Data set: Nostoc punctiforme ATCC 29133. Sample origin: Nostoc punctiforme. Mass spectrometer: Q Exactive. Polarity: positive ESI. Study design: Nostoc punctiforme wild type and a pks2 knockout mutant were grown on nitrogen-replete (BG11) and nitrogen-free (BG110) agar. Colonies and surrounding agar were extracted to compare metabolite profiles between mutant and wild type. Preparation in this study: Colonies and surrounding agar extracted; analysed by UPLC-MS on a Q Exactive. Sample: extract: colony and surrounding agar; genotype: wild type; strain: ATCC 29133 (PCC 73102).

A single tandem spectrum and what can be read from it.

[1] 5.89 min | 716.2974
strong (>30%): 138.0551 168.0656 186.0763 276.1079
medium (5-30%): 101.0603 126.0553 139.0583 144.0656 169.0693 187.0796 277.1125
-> Low-mass fragments fit 144.0656 C6H10NO3+, 101.0603 C5H9O2+.
